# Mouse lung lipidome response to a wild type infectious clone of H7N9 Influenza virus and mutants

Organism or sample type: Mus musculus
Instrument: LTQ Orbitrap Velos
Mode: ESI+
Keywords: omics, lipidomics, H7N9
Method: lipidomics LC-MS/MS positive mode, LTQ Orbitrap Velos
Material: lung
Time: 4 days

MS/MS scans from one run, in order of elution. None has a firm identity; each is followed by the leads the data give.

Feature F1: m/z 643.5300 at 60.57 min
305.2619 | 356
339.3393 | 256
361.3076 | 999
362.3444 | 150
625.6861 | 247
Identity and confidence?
Tentative composition C39H72NaO5+. This scan alone may not settle the call.

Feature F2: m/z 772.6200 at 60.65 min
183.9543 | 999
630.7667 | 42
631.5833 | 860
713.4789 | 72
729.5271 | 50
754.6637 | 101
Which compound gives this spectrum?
Tentative composition C44H87NO7P+.

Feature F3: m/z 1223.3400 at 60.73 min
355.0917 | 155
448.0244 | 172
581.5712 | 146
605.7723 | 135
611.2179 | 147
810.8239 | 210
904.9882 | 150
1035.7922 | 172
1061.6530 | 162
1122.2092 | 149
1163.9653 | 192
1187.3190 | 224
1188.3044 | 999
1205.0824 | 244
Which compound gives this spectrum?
Losses from the precursor: H2O + NH3 to 1188.3044, 2 H2O to 1187.3190.

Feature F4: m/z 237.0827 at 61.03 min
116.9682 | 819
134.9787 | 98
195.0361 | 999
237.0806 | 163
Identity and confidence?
Likely calcium adduct ion: CaC8H21O3S+.

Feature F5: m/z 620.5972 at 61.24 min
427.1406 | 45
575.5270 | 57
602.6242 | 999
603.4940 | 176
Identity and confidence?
Likely inorganic or metal-containing ion.

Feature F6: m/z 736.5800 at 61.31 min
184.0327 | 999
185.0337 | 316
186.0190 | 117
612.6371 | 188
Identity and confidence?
Tentative composition C40H83NO8P+. This scan alone may not settle the call.

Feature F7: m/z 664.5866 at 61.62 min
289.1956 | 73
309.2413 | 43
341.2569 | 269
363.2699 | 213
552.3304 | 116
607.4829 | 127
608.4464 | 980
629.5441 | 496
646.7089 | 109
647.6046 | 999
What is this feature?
Tentative composition C41H78NO5+. Much of the strong signal is not assigned to this ion.

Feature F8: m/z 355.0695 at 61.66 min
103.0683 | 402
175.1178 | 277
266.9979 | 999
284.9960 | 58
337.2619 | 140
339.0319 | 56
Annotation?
Likely siloxane background ion. This scan alone may not settle the call.

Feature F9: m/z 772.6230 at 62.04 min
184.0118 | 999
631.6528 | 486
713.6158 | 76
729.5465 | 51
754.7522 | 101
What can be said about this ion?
Tentative composition C44H87NO7P+. This scan alone may not settle the call.

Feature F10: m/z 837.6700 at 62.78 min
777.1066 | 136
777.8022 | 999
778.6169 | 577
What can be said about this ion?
Tentative composition C47H93N2NaO6P+. The selected precursor is its M+2 isotope peak.

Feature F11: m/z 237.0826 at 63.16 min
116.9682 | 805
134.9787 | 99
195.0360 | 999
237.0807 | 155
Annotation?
Likely calcium adduct ion: CaC8H21O3S+.

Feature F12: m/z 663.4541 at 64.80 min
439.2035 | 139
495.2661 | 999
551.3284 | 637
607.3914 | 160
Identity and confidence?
[M+H]+ of C42H63O4P, probably Tris(2,4-di-tert-butylphenyl)phosphate, CC(C)(C)c1ccc(OP(=O)(Oc2ccc(C(C)(C)C)cc2C(C)(C)C)Oc2ccc(C(C)(C)C)cc2C(C)(C)C)c(C(C)(C)C)c1.
Candidates for C42H63O4P [M+H]+, with the chance of each: Tris(2,4-di-tert-butylphenyl)phosphate, CC(C)(C)c1ccc(OP(=O)(Oc2ccc(C(C)(C)C)cc2C(C)(C)C)Oc2ccc(C(C)(C)C)cc2C(C)(C)C)c(C(C)(C)C)c1 80% | tris(3,5-ditert-butylphenyl) phosphate, CC(C)(C)c1cc(OP(=O)(Oc2cc(C(C)(C)C)cc(C(C)(C)C)c2)Oc2cc(C(C)(C)C)cc(C(C)(C)C)c2)cc(C(C)(C)C)c1 4% | not listed 16%

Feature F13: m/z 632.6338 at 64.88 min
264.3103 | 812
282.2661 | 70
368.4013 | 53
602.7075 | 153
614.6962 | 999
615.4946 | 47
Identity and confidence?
Likely inorganic or metal-containing ion.

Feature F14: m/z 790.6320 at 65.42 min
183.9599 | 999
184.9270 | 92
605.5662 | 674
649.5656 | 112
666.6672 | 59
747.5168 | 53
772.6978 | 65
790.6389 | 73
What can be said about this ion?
Tentative composition C44H89NO8P+. Much of the strong signal is not assigned to this ion.

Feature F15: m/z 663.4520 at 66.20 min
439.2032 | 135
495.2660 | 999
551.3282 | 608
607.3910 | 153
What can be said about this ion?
[M+H]+ of C42H63O4P, probably Tris(2,4-di-tert-butylphenyl)phosphate, CC(C)(C)c1ccc(OP(=O)(Oc2ccc(C(C)(C)C)cc2C(C)(C)C)Oc2ccc(C(C)(C)C)cc2C(C)(C)C)c(C(C)(C)C)c1.
Candidates for C42H63O4P [M+H]+, with the chance of each: Tris(2,4-di-tert-butylphenyl)phosphate, CC(C)(C)c1ccc(OP(=O)(Oc2ccc(C(C)(C)C)cc2C(C)(C)C)Oc2ccc(C(C)(C)C)cc2C(C)(C)C)c(C(C)(C)C)c1 80% | tris(3,5-ditert-butylphenyl) phosphate, CC(C)(C)c1cc(OP(=O)(Oc2cc(C(C)(C)C)cc(C(C)(C)C)c2)Oc2cc(C(C)(C)C)cc(C(C)(C)C)c2)cc(C(C)(C)C)c1 4% | not listed 16%

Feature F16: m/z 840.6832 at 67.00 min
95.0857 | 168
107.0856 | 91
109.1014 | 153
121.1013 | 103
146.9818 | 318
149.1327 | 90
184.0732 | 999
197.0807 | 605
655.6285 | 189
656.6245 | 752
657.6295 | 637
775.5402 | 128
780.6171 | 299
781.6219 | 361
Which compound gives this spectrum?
Low-mass fragments fit 149.1327 C11H17+, 121.1013 C9H13+, 109.1014 C8H13+, 107.0856 C8H11+, 95.0857 C7H11+.

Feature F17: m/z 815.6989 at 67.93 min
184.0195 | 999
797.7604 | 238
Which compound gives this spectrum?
Tentative composition C47H96N2O6P+. This scan alone may not settle the call.

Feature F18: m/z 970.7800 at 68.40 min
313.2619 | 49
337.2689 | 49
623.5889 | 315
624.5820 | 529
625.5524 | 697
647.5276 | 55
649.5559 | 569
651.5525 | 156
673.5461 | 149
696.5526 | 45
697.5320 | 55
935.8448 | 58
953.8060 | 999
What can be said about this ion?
Tentative composition C63H104NO6+. This scan alone may not settle the call.

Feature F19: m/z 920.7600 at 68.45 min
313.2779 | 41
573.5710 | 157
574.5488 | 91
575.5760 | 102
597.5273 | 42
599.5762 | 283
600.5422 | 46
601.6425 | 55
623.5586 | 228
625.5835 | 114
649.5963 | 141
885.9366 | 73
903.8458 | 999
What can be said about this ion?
Tentative composition C59H100NO6+. The selected precursor is its M+2 isotope peak.

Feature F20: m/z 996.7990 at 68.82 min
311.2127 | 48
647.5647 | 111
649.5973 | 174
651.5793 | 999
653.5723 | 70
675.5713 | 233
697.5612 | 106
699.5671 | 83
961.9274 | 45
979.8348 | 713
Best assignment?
Composition C65H106NO6+; not identified further. Likely class: Glycerolipids. This scan alone may not settle the call.

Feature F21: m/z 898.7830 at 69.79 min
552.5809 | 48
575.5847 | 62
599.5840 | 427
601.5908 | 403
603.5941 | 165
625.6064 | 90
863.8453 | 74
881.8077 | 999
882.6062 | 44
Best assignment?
Composition C57H104NO6+; not identified further. This scan alone may not settle the call. Much of the strong signal is not assigned to this ion.

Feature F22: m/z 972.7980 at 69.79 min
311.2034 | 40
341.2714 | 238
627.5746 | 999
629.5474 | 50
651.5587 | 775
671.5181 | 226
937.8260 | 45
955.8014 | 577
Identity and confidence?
Tentative composition C63H106NO6+. This scan alone may not settle the call.

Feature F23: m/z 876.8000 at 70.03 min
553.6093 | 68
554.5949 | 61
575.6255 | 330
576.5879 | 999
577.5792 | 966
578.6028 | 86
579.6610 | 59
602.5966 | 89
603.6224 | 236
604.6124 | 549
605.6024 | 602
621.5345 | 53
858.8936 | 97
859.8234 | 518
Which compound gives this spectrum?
Tentative composition C55H106NO6+.

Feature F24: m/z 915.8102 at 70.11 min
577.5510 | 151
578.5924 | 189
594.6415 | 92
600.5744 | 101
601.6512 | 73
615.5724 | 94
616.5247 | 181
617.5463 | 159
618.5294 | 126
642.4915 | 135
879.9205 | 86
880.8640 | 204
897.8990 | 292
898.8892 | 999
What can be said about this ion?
Tentative composition C57H107N2O6+. Another ion of the same compound would help confirm this.

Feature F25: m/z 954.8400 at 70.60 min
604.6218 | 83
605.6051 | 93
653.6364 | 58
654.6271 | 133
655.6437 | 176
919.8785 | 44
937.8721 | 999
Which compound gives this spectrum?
Tentative composition C61H110NO6+. The selected precursor is its M+2 isotope peak.

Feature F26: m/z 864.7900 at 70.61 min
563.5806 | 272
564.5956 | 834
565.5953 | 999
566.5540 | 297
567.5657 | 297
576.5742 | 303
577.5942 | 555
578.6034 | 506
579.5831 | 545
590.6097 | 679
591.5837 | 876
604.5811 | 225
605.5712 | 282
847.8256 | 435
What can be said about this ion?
Tentative composition C54H104NO6+. The selected precursor is its M+2 isotope peak.

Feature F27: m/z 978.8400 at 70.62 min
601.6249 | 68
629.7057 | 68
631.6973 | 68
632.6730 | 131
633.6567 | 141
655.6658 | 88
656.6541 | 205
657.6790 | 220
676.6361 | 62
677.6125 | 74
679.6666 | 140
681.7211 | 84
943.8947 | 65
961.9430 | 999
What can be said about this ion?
Tentative composition C63H110NO6+. The selected precursor is its M+2 isotope peak.

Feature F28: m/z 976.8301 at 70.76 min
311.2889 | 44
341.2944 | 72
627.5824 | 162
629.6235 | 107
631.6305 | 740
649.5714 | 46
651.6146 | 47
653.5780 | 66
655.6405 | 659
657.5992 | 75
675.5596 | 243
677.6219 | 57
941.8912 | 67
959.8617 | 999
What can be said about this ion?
Tentative composition C63H110NO6+.

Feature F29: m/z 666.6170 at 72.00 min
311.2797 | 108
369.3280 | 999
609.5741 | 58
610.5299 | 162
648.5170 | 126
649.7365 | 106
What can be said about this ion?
Tentative composition C45H80NO2+. This scan alone may not settle the call. Much of the strong signal is not assigned to this ion.
